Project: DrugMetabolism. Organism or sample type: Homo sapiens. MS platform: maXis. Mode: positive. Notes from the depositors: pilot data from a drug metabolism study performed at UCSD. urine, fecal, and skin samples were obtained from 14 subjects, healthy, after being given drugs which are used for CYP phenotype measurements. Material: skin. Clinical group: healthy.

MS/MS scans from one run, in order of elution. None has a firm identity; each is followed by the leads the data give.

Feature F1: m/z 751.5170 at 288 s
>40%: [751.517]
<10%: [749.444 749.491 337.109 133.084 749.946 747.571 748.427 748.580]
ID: Composition C37H76NaO13+; not identified further. This ion alone may not settle the call.

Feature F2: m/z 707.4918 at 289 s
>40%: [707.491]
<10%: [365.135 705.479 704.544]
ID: Best ion formula, uncertain: C35H72NaO12+. This ion alone may not settle the call.

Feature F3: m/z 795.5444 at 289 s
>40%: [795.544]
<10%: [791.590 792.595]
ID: Best ion formula, uncertain: C39H80NaO14+. This ion alone may not settle the call.

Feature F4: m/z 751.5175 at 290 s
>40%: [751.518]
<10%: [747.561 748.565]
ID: Composition C37H76NaO13+; not identified further. This ion alone may not settle the call.

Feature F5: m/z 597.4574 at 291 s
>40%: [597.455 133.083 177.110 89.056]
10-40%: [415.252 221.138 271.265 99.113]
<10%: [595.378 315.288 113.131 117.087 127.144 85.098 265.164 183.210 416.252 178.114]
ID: C31H65O10+; most likely C31H64O10 as [M+H]+. No structure assigned.

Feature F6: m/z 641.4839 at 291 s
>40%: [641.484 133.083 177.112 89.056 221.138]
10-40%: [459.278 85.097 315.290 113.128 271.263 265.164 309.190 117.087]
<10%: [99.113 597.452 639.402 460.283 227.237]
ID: Composition C33H69O11+; not identified further.

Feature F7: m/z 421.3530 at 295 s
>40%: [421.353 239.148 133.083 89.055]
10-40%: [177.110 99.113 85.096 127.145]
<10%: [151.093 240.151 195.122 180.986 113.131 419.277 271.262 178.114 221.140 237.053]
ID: Composition C23H49O6+; not identified further. A better scan would help confirm this.

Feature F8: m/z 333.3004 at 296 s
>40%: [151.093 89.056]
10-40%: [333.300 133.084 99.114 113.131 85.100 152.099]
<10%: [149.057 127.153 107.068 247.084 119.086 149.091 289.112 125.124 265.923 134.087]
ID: Best ion formula, uncertain: C19H41O4+. A better scan would help confirm this. Some main peaks are unassigned, so the spectrum may be mixed.

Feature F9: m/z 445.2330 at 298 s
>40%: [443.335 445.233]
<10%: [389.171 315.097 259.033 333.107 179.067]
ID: Composition C20H39NaO7P+; not identified further. This ion alone may not settle the call. Some main peaks are unassigned, so the spectrum may be mixed.

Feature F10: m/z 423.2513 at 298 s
>40%: [180.989 [C4H6O6P+]]
10-40%: [237.052 [C8H14O6P+] 198.999 [C4H8O7P+] 293.115 [C12H22O6P+] 423.252 [C20H40O7P+ (precursor)] 367.188 [C16H32O7P+ loss of C4H8] 311.127 [C12H24O7P+] 162.977 [C4H4O5P+] 349.177 [C16H30O6P+ loss of C4H10O]]
<10%: [133.083 152.993 [C3H6O5P+] 134.983 [C3H4O4P+] 239.148 255.061 [C8H16O7P+] 421.350 89.055 368.191 181.992]
ID: [M+H]+ of C20H39O7P, probably dibutyl 2-dibutoxyphosphorylbutanedioate, CCCCOC(=O)CC(C(=O)OCCCC)P(=O)(OCCCC)OCCCC. Estimated probability 0.76.
Candidates for C20H39O7P [M+H]+, with the chance of each: dibutyl 2-dibutoxyphosphorylbutanedioate, CCCCOC(=O)CC(C(=O)OCCCC)P(=O)(OCCCC)OCCCC 76% | something else 24%

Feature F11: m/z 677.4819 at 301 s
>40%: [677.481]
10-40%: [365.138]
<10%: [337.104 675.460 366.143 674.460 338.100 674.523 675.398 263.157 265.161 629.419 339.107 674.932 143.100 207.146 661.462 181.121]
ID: Best ion formula, uncertain: C34H70NaO11+. This ion alone may not settle the call.

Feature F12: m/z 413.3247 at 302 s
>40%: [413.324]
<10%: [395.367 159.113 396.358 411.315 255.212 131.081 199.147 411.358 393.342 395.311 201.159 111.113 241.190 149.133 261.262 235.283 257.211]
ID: Best ion formula, uncertain: C22H46NaO5+. This ion alone may not settle the call.

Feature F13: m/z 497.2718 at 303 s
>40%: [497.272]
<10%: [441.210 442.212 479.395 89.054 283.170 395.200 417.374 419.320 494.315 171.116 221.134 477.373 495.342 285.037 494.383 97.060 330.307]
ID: Composition C24H42NaO9+; not identified further. This ion alone may not settle the call.

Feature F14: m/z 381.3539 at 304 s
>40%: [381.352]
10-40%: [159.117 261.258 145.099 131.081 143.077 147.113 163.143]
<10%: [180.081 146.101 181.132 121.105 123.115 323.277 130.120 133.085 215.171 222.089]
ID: Best ion formula, uncertain: C28H45+. A better scan would help confirm this.

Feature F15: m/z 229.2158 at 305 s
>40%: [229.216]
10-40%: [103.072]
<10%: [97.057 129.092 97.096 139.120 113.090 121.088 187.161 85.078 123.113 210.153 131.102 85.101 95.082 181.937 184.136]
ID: Composition C14H29O2+; not identified further. A better scan would help confirm this.
